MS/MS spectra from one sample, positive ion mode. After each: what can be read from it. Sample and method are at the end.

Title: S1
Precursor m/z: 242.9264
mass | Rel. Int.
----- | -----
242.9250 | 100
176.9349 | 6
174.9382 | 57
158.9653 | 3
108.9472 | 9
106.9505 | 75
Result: Likely inorganic or metal-containing ion. A better scan would help confirm this. Retention time: 1.1 min.

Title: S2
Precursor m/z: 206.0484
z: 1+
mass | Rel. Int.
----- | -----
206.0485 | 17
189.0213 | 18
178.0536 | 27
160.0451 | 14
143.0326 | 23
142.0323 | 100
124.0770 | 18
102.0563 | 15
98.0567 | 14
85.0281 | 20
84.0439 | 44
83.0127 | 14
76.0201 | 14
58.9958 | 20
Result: Tentative composition C7H12NO4S+. Likely class: Carboxylic acids and derivatives. Retention time: 2.4 min.
Annotated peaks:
58.9958: C2H3S+ (C5H9NO4 lost)
83.0127: C4H3O2+ (C3H9NO2S lost)
84.0439: C4H6NO+ (C3H6O3S lost)
85.0281: C4H5O2+ (C3H7NO2S lost)
142.0323: C6H8NOS+ (CH2O2 + H2O lost)
178.0536: C6H12NO3S+ (CO lost)
189.0213: C7H9O4S+ (NH3 lost)
206.0485: precursor

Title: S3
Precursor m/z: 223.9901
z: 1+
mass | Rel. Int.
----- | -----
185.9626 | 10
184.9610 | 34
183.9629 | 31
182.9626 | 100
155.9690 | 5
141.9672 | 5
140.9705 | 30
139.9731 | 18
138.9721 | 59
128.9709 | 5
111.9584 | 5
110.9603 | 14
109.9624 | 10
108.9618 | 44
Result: Likely inorganic or metal-containing ion. Retention time: 1.1 min.

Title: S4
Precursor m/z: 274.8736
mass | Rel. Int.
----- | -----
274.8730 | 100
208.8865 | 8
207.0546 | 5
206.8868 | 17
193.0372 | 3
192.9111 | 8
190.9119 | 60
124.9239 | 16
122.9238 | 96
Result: Likely inorganic or metal-containing ion. Retention time: 1.1 min.

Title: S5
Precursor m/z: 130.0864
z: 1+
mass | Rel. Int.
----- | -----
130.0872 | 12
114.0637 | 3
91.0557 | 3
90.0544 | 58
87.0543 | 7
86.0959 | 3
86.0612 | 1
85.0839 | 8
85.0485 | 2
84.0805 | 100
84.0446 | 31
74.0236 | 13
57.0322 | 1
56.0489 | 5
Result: Tentatively Pipecolic acid, O=C(O)C1CCCCN1 (C6H11NO2, [M+H]+). Retention time: 1.6 min.
Annotated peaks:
56.0489: C3H6N+ (C3H6O2 lost)
74.0236: C2H4NO2+ (C4H8 lost)
84.0446: C4H6NO+ (C2H6O lost)
84.0805: C5H10N+ (CH2O2 lost)
90.0544: C3H8NO2+ (C3H4 lost)
130.0872: precursor
Ranked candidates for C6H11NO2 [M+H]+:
Pipecolic acid, O=C(O)C1CCCCN1: 0.66
not listed: 0.34

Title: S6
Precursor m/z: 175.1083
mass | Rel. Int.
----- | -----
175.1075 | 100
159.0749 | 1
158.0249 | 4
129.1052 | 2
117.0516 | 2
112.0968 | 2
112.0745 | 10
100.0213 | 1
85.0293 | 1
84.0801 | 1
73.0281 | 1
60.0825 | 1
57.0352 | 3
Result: C7H15N2O3+; most likely C7H14N2O3 as [M+H]+. No structure assigned. Retention time: 1.5 min.

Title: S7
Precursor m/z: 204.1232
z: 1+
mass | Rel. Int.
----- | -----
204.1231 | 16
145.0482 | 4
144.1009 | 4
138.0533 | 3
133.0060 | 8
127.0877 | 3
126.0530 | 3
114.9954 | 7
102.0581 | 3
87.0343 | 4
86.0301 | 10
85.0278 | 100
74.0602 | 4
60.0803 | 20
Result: Tentative composition C9H18NO4+. This ion alone may not settle the call. Retention time: 1.9 min.
Annotated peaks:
60.0803: C3H10N+ (C6H8O4 lost)
74.0602: C3H8NO+ (C6H10O3 lost)
85.0278: C4H5O2+ (C5H13NO2 lost)
204.1231: precursor

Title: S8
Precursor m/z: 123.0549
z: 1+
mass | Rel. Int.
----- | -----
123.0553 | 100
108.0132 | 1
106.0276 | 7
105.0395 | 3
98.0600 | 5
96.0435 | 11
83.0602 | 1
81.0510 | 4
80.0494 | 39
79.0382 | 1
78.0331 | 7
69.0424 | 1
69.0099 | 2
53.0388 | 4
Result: Likely Nicotinamide, NC(=O)c1cccnc1 (C6H6N2O, [M+H]+). Retention time: 2.1 min.
Annotated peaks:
53.0388: C4H5+ (C2H2N2O lost)
78.0331: C5H4N+ (CH3NO lost)
80.0494: C5H6N+ (HNCO lost)
96.0435: C5H6NO+ (HCN lost)
106.0276: C6H4NO+ (NH3 lost)
123.0553: precursor
Ranked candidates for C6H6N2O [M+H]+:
Nicotinamide, NC(=O)c1cccnc1: 0.88
not listed: 0.12

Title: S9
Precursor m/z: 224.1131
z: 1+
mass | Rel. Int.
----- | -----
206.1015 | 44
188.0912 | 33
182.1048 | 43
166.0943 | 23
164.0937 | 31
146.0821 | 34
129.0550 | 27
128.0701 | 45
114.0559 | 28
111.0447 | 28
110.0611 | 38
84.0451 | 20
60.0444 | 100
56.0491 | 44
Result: Tentative composition C8H18NO6+. This spectrum alone may not be enough to confirm it. Retention time: 1.4 min.
Annotated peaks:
56.0491: C3H6N+ (C5H12O6 lost)
60.0444: C2H6NO+ (C6H12O5 lost)
84.0451: C4H6NO+ (C4H12O5 lost)
111.0447: C6H7O2+ (C2H11NO4 lost)
128.0701: C6H10NO2+ (C2H8O4 lost)
129.0550: C6H9O3+ (C2H9NO3 lost)
188.0912: C8H14NO4+ (2 H2O lost)
206.1015: C8H16NO5+ (H2O lost)
Ranked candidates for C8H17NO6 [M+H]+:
N-(1,3,4,5,6-pentahydroxyhexan-2-yl)acetamide, CC(=O)NC(CO)C(O)C(O)C(O)CO: 0.28
N-[(2S,3R,4R,5R)-2,3,4,5,6-pentahydroxyhexyl]acetamide, CC(=O)NCC(O)C(O)C(O)C(O)CO: 0.06
not listed: 0.66

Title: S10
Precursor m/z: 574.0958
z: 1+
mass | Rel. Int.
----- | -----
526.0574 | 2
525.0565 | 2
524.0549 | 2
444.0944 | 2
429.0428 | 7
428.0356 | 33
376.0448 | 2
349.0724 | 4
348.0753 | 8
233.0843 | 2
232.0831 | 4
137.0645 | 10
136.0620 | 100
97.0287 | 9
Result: C16H26N5O14P2+; most likely C16H25N5O14P2 as [M+H]+. No structure assigned. Retention time: 2.3 min.
Annotated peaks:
97.0287: C5H5O2+
136.0620: C5H6N5+
348.0753: C13H20NO6P2+
428.0356: C10H16N5O10P2+ (C6H10O4 lost)
Ranked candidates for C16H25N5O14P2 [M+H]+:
CC1OC(OP(=O)(O)OP(=O)(O)OCC2OC(n3cnc4c(N)ncnc43)C(O)C2O)C(O)C(O)C1O: 0.17
CC(OP(=O)(OCC1OC(n2cnc3c(N)ncnc32)C(O)C1O)OP(=O)(O)O)C(O)C(O)C(O)C=O: 0.04
not listed: 0.79

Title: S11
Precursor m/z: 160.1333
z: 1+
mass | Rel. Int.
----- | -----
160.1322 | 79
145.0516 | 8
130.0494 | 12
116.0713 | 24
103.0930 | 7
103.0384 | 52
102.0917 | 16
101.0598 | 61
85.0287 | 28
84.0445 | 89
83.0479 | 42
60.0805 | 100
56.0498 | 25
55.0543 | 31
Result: Tentatively (2-hydroxy-4-oxopentyl)-trimethylazanium, CC(=O)CC(O)C[N+](C)(C)C (C8H18NO2, [M]+). Retention time: 1.6 min.
Annotated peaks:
55.0543: C4H7+ (C4H11NO2 lost)
56.0498: C3H6N+ (C5H12O2 lost)
60.0805: C3H10N+ (C5H8O2 lost)
84.0445: C4H6NO+ (C4H12O lost)
85.0287: C4H5O2+ (C4H13N lost)
101.0598: C5H9O2+ (C3H9N lost)
102.0917: C5H12NO+ (C3H6O lost)
116.0713: C5H10NO2+ (C3H8 lost)
160.1322: precursor
Ranked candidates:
(2-hydroxy-4-oxopentyl)-trimethylazanium, CC(=O)CC(O)C[N+](C)(C)C as [M]+: 0.54
4-aminovaleric acid betaine, CC(CCC(=O)[O-])[N+](C)(C)C as [M+H]+: 0.04
not listed: 0.42

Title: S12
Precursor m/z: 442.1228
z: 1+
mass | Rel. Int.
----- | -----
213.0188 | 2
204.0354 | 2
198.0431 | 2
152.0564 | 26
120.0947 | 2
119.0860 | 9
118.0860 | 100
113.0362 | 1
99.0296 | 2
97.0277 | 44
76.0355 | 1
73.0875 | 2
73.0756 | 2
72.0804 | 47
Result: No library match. No confident formula. Small ions: 118.0860 C5H12NO2+, 72.0804 C4H10N+. Retention time: 1.5 min.

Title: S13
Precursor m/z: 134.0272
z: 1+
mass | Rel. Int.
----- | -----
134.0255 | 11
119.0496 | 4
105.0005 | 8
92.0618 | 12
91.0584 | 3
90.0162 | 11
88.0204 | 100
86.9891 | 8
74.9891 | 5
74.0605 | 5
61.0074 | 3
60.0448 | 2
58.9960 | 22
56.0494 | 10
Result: The ion is C4H8NO2S+. A better scan would help confirm this. Retention time: 1.5 min.

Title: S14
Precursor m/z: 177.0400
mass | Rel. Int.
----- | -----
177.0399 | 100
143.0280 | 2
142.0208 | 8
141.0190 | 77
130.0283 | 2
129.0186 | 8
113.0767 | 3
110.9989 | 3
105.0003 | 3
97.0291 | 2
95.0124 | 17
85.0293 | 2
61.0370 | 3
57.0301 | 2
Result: Likely Ascorbic acid, O=C1OC(C(O)CO)C(O)=C1O (C6H8O6, [M+H]+). A better scan would help confirm this. Retention time: 1.5 min.
Annotated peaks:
95.0124: C5H3O2+ (CH6O4 lost)
129.0186: C5H5O4+ (CH4O2 lost)
141.0190: C6H5O4+ (2 H2O lost)
177.0399: precursor
Ranked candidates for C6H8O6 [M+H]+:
Ascorbic acid, O=C1OC(C(O)CO)C(O)=C1O: 0.79
3,4,5-trihydroxy-2-(hydroxymethyl)-2,3-dihydropyran-6-one, O=C1OC(CO)C(O)C(O)=C1O: 0.03
not listed: 0.18

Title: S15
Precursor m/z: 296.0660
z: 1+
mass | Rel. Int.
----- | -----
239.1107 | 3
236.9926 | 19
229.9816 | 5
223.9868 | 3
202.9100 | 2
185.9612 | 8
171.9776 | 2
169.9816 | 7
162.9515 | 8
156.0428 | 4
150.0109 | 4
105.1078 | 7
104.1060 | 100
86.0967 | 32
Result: Likely Glycero-3-phosphocholine, C[N+](C)(C)CCOP(=O)([O-])OCC(O)CO (C8H20NO6P, [M+K]+). Likely class: Glycerophospholipids. A better scan would help confirm this. Retention time: 1.3 min.
Annotated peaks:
86.0967: C5H12N+
104.1060: C5H14NO+ choline
156.0428: C5H11KNO2+ (C3H9O4P lost)
236.9926: C5H11KO6P+ from *CCOP(=O)([O-])OCC(O)CO
Ranked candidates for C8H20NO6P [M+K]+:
Glycero-3-phosphocholine, C[N+](C)(C)CCOP(=O)([O-])OCC(O)CO: 0.78
not listed: 0.22

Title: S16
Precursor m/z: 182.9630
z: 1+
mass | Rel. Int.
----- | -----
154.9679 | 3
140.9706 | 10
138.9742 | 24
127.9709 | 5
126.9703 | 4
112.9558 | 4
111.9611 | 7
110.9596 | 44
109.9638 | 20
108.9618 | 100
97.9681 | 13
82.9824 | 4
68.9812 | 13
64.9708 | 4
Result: Likely inorganic or metal-containing ion. Retention time: 1.1 min.

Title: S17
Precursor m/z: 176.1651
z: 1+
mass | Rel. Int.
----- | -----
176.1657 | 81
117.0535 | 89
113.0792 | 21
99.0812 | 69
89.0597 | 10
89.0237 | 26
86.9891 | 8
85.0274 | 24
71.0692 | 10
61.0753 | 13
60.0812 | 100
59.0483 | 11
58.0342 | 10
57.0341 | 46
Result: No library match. No confident formula. Small ions: 89.0597 C4H9O2+, 60.0812 C3H10N+. Retention time: 1.5 min.

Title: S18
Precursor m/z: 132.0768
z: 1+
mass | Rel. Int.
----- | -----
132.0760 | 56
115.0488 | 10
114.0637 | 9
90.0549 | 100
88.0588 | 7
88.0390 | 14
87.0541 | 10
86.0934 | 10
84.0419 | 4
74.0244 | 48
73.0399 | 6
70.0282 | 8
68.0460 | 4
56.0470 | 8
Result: C4H10N3O2+; most likely C4H9N3O2 as [M+H]+. No structure assigned. A better scan would help confirm this. Retention time: 1.8 min.
Annotated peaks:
70.0282: C3H4NO+ (CH6N2O lost)
73.0399: C2H5N2O+ (C2H5NO lost)
74.0244: C2H4NO2+ (C2H6N2 lost)
88.0390: C3H6NO2+ (CH4N2 lost)
90.0549: C3H8NO2+ (CH2N2 lost)
132.0760: precursor
Ranked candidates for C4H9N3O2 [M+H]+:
Creatine, CN(CC(=O)O)C(=N)N: 0.33
2-carbamimidamidopropanoic acid, CC(NC(=N)N)C(=O)O: 0.06
not listed: 0.61

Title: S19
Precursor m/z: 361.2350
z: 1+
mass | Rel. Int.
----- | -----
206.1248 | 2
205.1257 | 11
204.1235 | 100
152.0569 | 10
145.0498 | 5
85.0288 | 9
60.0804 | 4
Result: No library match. Formula candidates: C17H33N2O6+ (69% of fragment height). Small ions: 85.0288 C4H5O2+. Retention time: 1.9 min.

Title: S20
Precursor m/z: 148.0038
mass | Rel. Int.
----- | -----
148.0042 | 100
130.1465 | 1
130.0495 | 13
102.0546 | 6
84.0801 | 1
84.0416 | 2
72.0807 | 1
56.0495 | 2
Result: Tentative composition C2H7NNaO3S+. Retention time: 1.3 min.

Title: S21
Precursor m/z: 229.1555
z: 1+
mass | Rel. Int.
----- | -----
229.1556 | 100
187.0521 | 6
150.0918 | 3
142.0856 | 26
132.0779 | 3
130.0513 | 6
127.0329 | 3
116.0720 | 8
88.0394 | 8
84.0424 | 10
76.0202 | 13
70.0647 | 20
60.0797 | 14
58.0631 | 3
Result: Tentative composition C11H21N2O3+. A better scan would help confirm this. Retention time: 2.1 min.

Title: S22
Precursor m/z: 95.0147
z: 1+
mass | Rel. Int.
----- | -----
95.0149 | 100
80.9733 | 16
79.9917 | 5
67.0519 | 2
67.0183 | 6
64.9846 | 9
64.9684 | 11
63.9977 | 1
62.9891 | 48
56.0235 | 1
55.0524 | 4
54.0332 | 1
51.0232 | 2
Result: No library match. No confident formula. Neutral losses: CO to 67.0183, CH4O to 62.9891. Small ions: 67.0183 C4H3O+. Retention time: 1.8 min.

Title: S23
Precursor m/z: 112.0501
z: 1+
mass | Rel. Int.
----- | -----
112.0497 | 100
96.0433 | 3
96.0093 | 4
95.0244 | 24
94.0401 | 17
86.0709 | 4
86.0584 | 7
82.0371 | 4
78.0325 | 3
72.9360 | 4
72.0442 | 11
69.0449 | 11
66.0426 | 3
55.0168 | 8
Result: Tentative composition C4H6N3O+. Retention time: 2.4 min.
Annotated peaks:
69.0449: C3H5N2+ (HNCO lost)
72.0442: C3H6NO+ (CN2 lost)
94.0401: C4H4N3+ (H2O lost)
95.0244: C4H3N2O+ (NH3 lost)
112.0497: precursor
Ranked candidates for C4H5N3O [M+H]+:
Cytosine, N=c1ccnc(O)[nH]1: 0.22
not listed: 0.78

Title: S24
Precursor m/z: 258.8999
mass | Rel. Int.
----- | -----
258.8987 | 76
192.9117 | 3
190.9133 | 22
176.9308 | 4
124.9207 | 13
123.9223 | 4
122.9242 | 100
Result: Likely inorganic or metal-containing ion. Retention time: 1.1 min.

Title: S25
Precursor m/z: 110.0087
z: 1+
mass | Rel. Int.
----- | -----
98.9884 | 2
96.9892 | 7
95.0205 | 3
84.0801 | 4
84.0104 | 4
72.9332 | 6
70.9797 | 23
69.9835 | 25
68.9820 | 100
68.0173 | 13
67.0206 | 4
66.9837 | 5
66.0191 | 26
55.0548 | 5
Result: Likely inorganic or metal-containing ion. Retention time: 1.0 min.

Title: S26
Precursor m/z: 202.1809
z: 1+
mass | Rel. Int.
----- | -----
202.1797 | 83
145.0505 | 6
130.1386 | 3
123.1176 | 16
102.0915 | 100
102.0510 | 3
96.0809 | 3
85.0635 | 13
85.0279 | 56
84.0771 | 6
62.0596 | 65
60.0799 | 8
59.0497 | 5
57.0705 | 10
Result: [M+H]+ of C11H23NO2; a weak lead is 4-Hydroxy-1-(2-hydroxyethyl)-2,2,6,6-tetramethylpiperidine, CC1(C)CC(O)CC(C)(C)N1CCO or something close to it. Retention time: 2.3 min.
Annotated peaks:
57.0705: C4H9+ (C7H15NO2 lost)
59.0497: C3H7O+ (C8H17NO lost)
60.0799: C3H10N+ (C8H14O2 lost)
62.0596: C2H8NO+ (C9H16O lost)
85.0279: C4H5O2+ (C7H19N lost)
102.0915: C5H12NO+ (C6H12O lost)
123.1176: C9H15+ (C2H9NO2 lost)
202.1797: precursor
Ranked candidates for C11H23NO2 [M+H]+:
4-Hydroxy-1-(2-hydroxyethyl)-2,2,6,6-tetramethylpiperidine, CC1(C)CC(O)CC(C)(C)N1CCO: 0.42
1-(2-hydroxyethyl)-2,2,5,5-tetramethylpiperidin-4-ol, CC1(C)CN(CCO)C(C)(C)CC1O: 0.09
1-hydroxy-2,2,6-trimethyl-6-propylpiperidin-4-ol, CCCC1(C)CC(O)CC(C)(C)N1O: 0.04
1-(2-hydroxyethyl)-2,2,5,6-tetramethylpiperidin-4-ol, CC1C(O)CC(C)(C)N(CCO)C1C: 0.03
1-(2-hydroxyethyl)-2,2,6,6-tetramethylpiperidin-3-ol, CC1(C)CCC(O)C(C)(C)N1CCO: 0.03
not listed: 0.39

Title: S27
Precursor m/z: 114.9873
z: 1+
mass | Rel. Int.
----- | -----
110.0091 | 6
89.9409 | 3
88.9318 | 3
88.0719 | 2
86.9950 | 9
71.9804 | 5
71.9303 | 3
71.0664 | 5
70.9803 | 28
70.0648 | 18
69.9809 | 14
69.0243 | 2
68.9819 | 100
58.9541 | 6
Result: Likely inorganic or metal-containing ion. Retention time: 1.1 min.

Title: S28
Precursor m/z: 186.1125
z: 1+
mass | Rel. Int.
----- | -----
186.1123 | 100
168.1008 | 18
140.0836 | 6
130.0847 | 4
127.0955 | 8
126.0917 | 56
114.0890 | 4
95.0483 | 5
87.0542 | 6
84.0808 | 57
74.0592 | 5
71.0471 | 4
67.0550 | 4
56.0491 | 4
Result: C9H16NO3+; most likely C9H15NO3 as [M+H]+. No structure assigned. Retention time: 1.8 min.
Annotated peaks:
56.0491: C3H6N+ (C6H10O3 lost)
67.0550: C5H7+ (C4H9NO3 lost)
74.0592: C3H8NO+ (C6H8O2 lost)
84.0808: C5H10N+ (C4H6O3 lost)
95.0483: C6H7O+ (C3H9NO2 lost)
126.0917: C7H12NO+ (C2H4O2 lost)
168.1008: C9H14NO2+ (H2O lost)
186.1123: precursor

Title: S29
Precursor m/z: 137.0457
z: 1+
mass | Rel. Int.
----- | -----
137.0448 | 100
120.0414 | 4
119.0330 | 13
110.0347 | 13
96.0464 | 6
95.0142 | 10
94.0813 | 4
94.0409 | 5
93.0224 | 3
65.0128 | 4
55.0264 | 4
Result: C5H5N4O+; most likely C5H4N4O as [M+H]+. No structure assigned. Retention time: 1.9 min.

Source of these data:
Organism: Homo sapiens
MS platform: 6545 Q-TOF LC/MS
Material: lung cancer cell lysate
Strain: A549
Dataset: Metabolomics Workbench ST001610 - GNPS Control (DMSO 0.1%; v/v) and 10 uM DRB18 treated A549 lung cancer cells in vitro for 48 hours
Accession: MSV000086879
